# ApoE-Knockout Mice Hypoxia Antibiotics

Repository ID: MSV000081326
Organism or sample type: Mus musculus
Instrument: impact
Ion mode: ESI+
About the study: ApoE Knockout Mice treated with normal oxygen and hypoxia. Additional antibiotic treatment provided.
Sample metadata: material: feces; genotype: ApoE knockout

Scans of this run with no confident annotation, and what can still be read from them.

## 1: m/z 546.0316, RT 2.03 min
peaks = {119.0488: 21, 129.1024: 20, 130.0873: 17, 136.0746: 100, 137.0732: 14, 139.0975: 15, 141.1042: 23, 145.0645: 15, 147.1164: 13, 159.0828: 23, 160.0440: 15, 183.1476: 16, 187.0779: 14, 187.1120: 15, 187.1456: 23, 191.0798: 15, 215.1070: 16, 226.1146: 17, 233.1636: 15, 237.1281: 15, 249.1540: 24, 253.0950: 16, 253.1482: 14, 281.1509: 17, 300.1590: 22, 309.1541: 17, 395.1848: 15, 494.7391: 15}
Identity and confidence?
Low-mass fragments fit 147.1164 C11H15+, 139.0975 C6H11N4+, 129.1024 C6H13N2O+. Formula: undetermined. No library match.

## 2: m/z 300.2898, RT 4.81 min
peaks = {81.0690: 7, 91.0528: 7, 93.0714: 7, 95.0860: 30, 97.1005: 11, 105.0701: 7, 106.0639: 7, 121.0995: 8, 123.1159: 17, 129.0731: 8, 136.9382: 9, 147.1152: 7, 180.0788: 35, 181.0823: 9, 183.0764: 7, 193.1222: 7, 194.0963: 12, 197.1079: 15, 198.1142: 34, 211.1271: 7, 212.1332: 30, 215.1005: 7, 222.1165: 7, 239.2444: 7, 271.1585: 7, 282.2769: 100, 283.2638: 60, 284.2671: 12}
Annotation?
Mass differences fit NH3 to 283.2638. Assigned ions: 283.2638 C18H35O2+, 95.0860 C7H11+. The ion is C18H38NO2+.

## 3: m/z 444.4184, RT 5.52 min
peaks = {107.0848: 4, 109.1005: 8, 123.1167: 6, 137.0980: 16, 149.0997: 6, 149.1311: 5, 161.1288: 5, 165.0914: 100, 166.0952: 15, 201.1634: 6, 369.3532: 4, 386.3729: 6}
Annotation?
Low-mass fragments fit 123.1167 C9H15+, 109.1005 C8H13+. Formula: undetermined. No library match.

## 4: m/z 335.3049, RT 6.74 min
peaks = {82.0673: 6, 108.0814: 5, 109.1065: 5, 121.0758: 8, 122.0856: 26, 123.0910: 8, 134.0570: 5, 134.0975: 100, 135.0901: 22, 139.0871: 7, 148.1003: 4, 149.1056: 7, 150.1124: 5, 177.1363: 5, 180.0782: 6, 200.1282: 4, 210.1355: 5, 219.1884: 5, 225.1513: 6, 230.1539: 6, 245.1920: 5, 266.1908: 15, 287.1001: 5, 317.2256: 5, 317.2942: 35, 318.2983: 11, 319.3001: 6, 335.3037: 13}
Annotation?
Mass differences fit H2O to 317.2942. Low-mass fragments fit 139.0871 C7H11N2O+, 121.0758 C7H9N2+, 108.0814 C7H10N+. Formula: undetermined. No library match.

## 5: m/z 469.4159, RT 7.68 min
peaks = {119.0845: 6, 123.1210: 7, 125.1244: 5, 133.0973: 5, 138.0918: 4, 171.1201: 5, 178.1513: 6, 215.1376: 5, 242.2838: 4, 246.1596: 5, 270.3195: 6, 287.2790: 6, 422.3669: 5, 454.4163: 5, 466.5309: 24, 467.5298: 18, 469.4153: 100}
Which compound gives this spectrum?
Low-mass fragments fit 138.0918 C8H12NO+, 133.0973 C5H13N2O2+. Formula: undetermined. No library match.
